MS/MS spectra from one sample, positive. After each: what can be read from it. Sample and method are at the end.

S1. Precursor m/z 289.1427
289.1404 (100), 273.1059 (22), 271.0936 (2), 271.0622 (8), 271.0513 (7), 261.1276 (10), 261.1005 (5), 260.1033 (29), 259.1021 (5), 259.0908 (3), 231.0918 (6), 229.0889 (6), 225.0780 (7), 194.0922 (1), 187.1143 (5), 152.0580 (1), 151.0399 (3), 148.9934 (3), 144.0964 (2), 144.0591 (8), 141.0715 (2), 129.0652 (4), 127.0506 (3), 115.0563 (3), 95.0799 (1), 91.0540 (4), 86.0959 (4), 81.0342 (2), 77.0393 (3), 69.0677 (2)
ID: Small ions: 91.0540 C7H7+, 86.0959 C5H12N+, 81.0342 C5H5O+, 77.0393 C6H5+. Retention time: 14.2 min.

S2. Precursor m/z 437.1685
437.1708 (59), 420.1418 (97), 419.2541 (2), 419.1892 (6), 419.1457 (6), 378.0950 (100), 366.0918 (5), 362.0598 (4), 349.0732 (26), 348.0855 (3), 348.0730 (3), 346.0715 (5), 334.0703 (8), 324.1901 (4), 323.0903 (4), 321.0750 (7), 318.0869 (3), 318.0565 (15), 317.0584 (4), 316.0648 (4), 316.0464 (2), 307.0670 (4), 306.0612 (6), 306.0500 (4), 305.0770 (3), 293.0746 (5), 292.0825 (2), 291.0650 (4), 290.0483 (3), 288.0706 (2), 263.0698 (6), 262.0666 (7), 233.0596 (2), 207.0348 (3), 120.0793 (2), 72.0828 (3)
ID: Precursor loses NH3 to 420.1418, C3H9N to 378.0950. Retention time: 14.2 min.

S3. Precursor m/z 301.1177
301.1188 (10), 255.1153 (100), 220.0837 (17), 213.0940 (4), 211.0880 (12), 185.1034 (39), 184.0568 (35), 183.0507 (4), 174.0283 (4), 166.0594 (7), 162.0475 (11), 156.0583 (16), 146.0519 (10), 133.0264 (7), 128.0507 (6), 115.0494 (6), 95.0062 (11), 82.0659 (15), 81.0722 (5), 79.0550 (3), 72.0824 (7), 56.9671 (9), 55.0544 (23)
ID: Small ions: 128.0507 C9H6N+, 115.0494 C4H7N2O2+, 82.0659 C5H8N+, 55.0544 C4H7+. Retention time: 14.2 min.

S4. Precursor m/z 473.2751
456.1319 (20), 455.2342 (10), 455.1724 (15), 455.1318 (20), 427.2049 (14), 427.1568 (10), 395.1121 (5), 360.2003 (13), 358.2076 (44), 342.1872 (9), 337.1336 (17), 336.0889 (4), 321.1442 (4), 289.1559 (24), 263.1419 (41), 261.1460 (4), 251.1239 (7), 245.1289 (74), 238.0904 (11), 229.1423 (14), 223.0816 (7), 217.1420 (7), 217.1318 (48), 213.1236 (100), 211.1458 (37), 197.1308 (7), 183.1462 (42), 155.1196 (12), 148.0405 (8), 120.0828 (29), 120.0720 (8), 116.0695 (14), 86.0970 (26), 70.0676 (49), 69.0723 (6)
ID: Ion C25H37N4O5+, likely [M+H]+ of C25H36N4O5; structure open. Confidence 0.74. Retention time: 14.1 min.
Assigned peaks: 342.1872 = C24H24NO+ (loss of CH13N3O4); 321.1442 = C16H21N2O5+ (loss of C9H16N2); 289.1559 = C16H21N2O3+ (loss of C9H16N2O2); 245.1289 = C14H17N2O2+; 223.0816 = C9H11N4O3+; 213.1236 = C10H17N2O3+; 148.0405 = C8H6NO2+; 86.0970 = C5H12N+

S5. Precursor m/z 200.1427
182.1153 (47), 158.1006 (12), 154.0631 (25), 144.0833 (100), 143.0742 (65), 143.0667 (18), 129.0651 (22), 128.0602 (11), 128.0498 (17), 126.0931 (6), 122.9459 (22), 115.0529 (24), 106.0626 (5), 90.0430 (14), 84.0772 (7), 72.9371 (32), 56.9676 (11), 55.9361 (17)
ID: The ion is C14H18N+. A better scan would help confirm this. Much of the strong signal is not assigned to this ion. Retention time: 14.2 min.

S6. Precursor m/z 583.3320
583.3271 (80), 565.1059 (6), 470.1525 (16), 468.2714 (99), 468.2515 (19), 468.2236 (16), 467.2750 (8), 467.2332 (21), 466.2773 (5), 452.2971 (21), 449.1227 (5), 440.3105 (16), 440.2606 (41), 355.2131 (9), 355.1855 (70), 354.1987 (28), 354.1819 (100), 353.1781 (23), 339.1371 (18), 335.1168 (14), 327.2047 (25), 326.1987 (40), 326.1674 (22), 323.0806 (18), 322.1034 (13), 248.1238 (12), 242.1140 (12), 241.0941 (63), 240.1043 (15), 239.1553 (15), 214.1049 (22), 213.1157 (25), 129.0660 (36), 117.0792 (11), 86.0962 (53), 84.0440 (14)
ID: Small ions: 86.0962 C5H12N+, 84.0440 C4H6NO+. Retention time: 14.1 min.

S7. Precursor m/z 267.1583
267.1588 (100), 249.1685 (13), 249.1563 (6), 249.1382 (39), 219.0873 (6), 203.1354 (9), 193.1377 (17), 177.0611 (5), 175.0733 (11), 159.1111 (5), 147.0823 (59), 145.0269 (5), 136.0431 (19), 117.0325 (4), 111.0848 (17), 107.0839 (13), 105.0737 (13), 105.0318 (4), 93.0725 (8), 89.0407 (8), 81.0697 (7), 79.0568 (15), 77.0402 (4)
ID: Best ion formula, uncertain: C15H23O4+. Much of the strong signal is not assigned to this ion. Retention time: 14.2 min.

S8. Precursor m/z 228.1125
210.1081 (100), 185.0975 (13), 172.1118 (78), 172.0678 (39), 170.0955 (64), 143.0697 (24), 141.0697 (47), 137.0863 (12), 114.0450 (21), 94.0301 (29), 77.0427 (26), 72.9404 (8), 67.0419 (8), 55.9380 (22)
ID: Small ions: 172.1118 C12H14N+, 141.0697 C11H9+. Retention time: 14.2 min.

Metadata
Source given for the study: vinegar
Acquired on: Agilent 5977B,  TripleTOF5600
Material: commercial vinegar
Title: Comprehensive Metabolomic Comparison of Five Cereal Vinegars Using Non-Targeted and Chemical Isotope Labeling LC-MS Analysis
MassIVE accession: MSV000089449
